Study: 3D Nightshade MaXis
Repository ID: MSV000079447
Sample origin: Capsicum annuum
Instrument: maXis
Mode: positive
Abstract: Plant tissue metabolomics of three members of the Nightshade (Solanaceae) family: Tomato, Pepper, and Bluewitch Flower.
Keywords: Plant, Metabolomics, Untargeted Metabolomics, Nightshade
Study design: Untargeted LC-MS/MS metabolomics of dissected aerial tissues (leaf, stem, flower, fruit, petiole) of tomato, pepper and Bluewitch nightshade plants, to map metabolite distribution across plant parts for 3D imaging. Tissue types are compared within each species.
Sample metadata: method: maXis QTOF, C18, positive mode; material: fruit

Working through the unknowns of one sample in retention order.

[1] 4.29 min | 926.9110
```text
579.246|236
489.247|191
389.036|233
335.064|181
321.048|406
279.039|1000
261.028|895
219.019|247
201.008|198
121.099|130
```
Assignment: No annotation.

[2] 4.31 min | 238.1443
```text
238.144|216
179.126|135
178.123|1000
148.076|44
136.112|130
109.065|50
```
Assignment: Likely formula C13H19NO3 ([M+H]+, ion C13H20NO3+). Confidence 0.86.
Fragment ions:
  m/z 109.065 C7H9O+
  m/z 136.112 C9H14N+
  m/z 148.076 C9H10NO+ (C4H10O2 lost)
  m/z 178.123 C11H16NO+ (C2H4O2 lost)
  m/z 238.144 C13H20NO3+ precursor

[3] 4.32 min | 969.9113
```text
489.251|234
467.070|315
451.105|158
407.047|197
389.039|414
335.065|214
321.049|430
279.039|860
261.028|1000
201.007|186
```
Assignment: No annotation.

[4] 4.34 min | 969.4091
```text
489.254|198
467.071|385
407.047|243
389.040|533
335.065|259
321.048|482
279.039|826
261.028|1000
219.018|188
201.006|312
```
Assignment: Unassigned.

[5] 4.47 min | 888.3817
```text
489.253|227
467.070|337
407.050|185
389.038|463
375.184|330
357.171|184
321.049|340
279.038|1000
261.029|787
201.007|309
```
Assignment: Not annotated.

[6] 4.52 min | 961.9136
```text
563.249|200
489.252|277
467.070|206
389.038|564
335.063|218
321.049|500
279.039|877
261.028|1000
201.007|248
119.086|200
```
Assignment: Fragments with one fitting formula: 119.086 C9H11+.

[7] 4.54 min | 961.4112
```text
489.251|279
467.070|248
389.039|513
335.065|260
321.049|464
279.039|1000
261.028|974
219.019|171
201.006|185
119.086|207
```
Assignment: Fragments with one fitting formula: 119.086 C9H11+.

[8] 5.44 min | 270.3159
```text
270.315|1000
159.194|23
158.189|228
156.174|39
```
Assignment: Likely Dimethyldioctylammonium, CCCCCCCC[N+](C)(C)CCCCCCCC (C18H40N, [M]+). Confidence 0.83.
Fragment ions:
  m/z 156.174 C10H22N+
  m/z 158.189 C10H24N+
  m/z 270.315 C18H40N+ precursor
Chance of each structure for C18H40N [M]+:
  Dimethyldioctylammonium, CCCCCCCC[N+](C)(C)CCCCCCCC (83%)
  not listed (17%)

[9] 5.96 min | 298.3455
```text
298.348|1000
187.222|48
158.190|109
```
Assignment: The ion is C20H44N+. Class: Organonitrogen compounds. This scan alone may not settle the call. Confidence 0.96.
Fragment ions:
  m/z 158.190 C10H24N+
  m/z 298.348 C20H44N+ precursor

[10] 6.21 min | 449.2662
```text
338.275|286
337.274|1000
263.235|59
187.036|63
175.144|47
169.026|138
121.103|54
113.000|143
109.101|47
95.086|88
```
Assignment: Tentatively CCCCCC=CCC=CCCCCCCCC(=O)OCC(O)COP(=O)(O)OC or a related isomer (C22H41O7P, [M+H]+). Class: Glycerophospholipids. Confidence 0.60.
Fragment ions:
  m/z 95.086 C7H11+
  m/z 109.101 C8H13+
  m/z 113.000 CH6O4P+
  m/z 169.026 C4H10O5P+
  m/z 187.036 C4H12O6P+
  m/z 263.235 C18H31O+
  m/z 337.274 C21H37O3+
Chance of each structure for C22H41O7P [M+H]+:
  CCCCCC=CCC=CCCCCCCCC(=O)OCC(O)COP(=O)(O)OC (60%)
  CCCCCC=CCC=CCCCCCCCC(=O)OC(CO)COP(=O)(O)OC (in silico) (4%)
  not listed (36%)

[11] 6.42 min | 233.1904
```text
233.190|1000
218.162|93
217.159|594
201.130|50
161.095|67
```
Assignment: The ion is C16H25O+. This scan alone may not settle the call. Confidence 0.96.
Fragment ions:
  m/z 217.159 C15H21O+ (CH4 lost)
  m/z 233.190 C16H25O+ precursor

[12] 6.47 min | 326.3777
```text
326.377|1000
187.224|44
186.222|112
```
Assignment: Didecyl-dimethylammonium, CCCCCCCCCC[N+](C)(C)CCCCCCCCCC or a close isomer (C22H48N, [M]+). Class: Organonitrogen compounds. Confidence 0.96.
Fragment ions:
  m/z 186.222 C12H28N+
  m/z 326.377 C22H48N+ precursor
Chance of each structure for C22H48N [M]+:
  Didecyl-dimethylammonium, CCCCCCCCCC[N+](C)(C)CCCCCCCCCC (96%)
  not listed (4%)

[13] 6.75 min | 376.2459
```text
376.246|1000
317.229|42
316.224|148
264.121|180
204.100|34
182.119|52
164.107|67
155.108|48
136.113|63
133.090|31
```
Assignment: Likely formula C20H35NO4 ([M+Na]+, ion C20H35NNaO4+). Confidence 0.72.
Fragment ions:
  m/z 136.113 C9H14N+
  m/z 155.108 C9H15O2+
  m/z 164.107 C10H14NO+
  m/z 182.119 C10H16NO2+
  m/z 204.100 C10H15NNaO2+
  m/z 264.121 C12H19NNaO4+
  m/z 316.224 C18H31NNaO2+ (C2H4O2 lost)
  m/z 376.246 C20H35NNaO4+ precursor

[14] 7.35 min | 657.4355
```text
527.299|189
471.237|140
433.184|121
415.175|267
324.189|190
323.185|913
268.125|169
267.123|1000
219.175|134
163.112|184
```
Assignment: Tentatively CC(C)(C)c1cc(CCC(=O)OCC(CO)(CO)COC(=O)CCc2cc(C(C)(C)C)c(O)c(C(C)(C)C)c2)cc(C(C)(C)C)c1O (C39H60O8, [M+H]+). Confidence 0.65.
Fragment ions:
  m/z 163.112 C11H15O+
  m/z 219.175 C15H23O+
  m/z 267.123 C14H19O5+
  m/z 323.185 C18H27O5+
  m/z 415.175 C23H27O7+
  m/z 433.184 C23H29O8+
  m/z 471.237 C27H35O7+
  m/z 527.299 C31H43O7+
Chance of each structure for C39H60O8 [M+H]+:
  CC(C)(C)c1cc(CCC(=O)OCC(CO)(CO)COC(=O)CCc2cc(C(C)(C)C)c(O)c(C(C)(C)C)c2)cc(C(C)(C)C)c1O (65%)
  CC(C)(C)c1cc(CCC(=O)OCC(C)(COC(=O)CCc2cc(C(C)(C)C)c(O)c(C(C)(C)C)c2)C(O)O)cc(C(C)(C)C)c1O (7%)
  not listed (28%)

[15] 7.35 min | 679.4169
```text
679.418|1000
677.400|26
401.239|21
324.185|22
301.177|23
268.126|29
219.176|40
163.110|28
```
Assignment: Tentative composition C39H60NaO8+. Confidence 0.60.
Fragment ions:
  m/z 163.110 C9H16NaO+
  m/z 301.177 C17H26NaO3+
  m/z 679.418 C39H60NaO8+ precursor
Chance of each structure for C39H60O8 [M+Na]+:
  CC(C)(C)c1cc(CCC(=O)OCC(CO)(CO)COC(=O)CCc2cc(C(C)(C)C)c(O)c(C(C)(C)C)c2)cc(C(C)(C)C)c1O (22%)
  not listed (78%)

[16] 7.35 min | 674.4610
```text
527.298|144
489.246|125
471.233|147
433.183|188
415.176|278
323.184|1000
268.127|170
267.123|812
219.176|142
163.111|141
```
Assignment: Likely CC(C)(C)c1cc(CCC(=O)OCC(CO)(CO)COC(=O)CCc2cc(C(C)(C)C)c(O)c(C(C)(C)C)c2)cc(C(C)(C)C)c1O (C39H60O8, [M+NH4]+). Class: Benzene and substituted derivatives. Confidence 0.76.
Fragment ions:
  m/z 163.111 C11H15O+
  m/z 219.176 C15H23O+ from *Cc1cc(C(C)(C)C)c(O)c(C(C)(C)C)c1
  m/z 267.123 C14H19O5+
  m/z 323.184 C18H27O5+
  m/z 433.183 C23H29O8+
  m/z 489.246 C27H37O8+
Chance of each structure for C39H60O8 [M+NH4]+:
  CC(C)(C)c1cc(CCC(=O)OCC(CO)(CO)COC(=O)CCc2cc(C(C)(C)C)c(O)c(C(C)(C)C)c2)cc(C(C)(C)C)c1O (76%)
  not listed (24%)

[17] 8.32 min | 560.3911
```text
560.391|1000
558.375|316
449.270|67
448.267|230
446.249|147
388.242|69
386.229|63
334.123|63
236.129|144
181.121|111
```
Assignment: Likely formula C31H55NO6 ([M+Na]+, ion C31H55NNaO6+). This scan alone may not settle the call. Confidence 0.77.
Fragment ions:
  m/z 236.129 C13H18NO3+
  m/z 334.123 C15H21NNaO6+
  m/z 386.229 C21H33NNaO4+
  m/z 446.249 C23H37NNaO6+
  m/z 448.267 C23H39NNaO6+
  m/z 560.391 C31H55NNaO6+ precursor

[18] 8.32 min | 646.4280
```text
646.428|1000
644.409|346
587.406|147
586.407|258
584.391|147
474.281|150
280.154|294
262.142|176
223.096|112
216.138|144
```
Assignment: Likely formula C35H61NO8 ([M+Na]+, ion C35H61NNaO8+). This scan alone may not settle the call. Confidence 0.74.
Fragment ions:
  m/z 216.138 C14H18NO+
  m/z 223.096 C12H15O4+
  m/z 474.281 C25H41NNaO6+
  m/z 586.407 C33H57NNaO6+ (C2H4O2 lost)
  m/z 646.428 C35H61NNaO8+ precursor

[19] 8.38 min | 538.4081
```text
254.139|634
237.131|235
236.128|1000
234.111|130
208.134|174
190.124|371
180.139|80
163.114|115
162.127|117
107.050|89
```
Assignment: Tentative composition C31H56NO6+. Confidence 0.65.
Fragment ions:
  m/z 107.050 C7H7O+
  m/z 162.127 C11H16N+
  m/z 180.139 C11H18NO+
  m/z 190.124 C12H16NO+
  m/z 208.134 C12H18NO2+
  m/z 234.111 C13H16NO3+
  m/z 236.128 C13H18NO3+
  m/z 254.139 C13H20NO4+

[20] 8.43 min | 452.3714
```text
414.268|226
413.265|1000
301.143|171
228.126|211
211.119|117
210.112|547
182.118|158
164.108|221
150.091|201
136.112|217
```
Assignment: Fragments with one fitting formula: 164.108 C10H14NO+, 136.112 C9H14N+.

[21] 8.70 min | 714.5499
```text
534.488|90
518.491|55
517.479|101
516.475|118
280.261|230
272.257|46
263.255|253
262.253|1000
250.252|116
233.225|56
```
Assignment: Tentatively the lipid HexCer 34:2;O3 (C40H75NO9, [M+H]+). Confidence 0.53.
Fragment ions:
  m/z 233.225 C17H29+
  m/z 250.252 C17H32N+
  m/z 262.253 C18H32N+
  m/z 272.257 C16H34NO2+
  m/z 280.261 C18H34NO+
  m/z 516.475 C34H62NO2+
  m/z 518.491 C34H64NO2+
  m/z 534.488 C34H64NO3+

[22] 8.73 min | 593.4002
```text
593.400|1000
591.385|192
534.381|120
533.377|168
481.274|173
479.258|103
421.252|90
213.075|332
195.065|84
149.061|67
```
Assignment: Tentatively tris(2-ethylhexyl) 2-acetyloxypropane-1,2,3-tricarboxylate, CCCCC(CC)COC(=O)CC(CC(=O)OCC(CC)CCCC)(OC(C)=O)C(=O)OCC(CC)CCCC (C32H58O8, [M+Na]+). Class: Carboxylic acids and derivatives. Confidence 0.57.
Fragment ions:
  m/z 195.065 C10H11O4+
  m/z 479.258 C24H40NaO8+
  m/z 481.274 C24H42NaO8+
  m/z 533.377 C30H54NaO6+ (C2H4O2 lost)
  m/z 593.400 C32H58NaO8+ precursor
Chance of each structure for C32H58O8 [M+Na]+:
  tris(2-ethylhexyl) 2-acetyloxypropane-1,2,3-tricarboxylate, CCCCC(CC)COC(=O)CC(CC(=O)OCC(CC)CCCC)(OC(C)=O)C(=O)OCC(CC)CCCC (57%)
  CC(=O)OC(CC(=O)OCCCCCC(C)C)(CC(=O)OCCCCCC(C)C)C(=O)OCCCCCC(C)C (6%)
  not listed (37%)

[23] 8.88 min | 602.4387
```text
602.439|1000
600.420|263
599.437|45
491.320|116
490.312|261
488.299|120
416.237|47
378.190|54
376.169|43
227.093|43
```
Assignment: Tentative composition C34H61NNaO6+. This scan alone may not settle the call. Confidence 0.88.
Fragment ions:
  m/z 378.190 C18H29NNaO6+
  m/z 416.237 C22H35NNaO5+
  m/z 488.299 C26H43NNaO6+
  m/z 490.312 C26H45NNaO6+
  m/z 602.439 C34H61NNaO6+ precursor
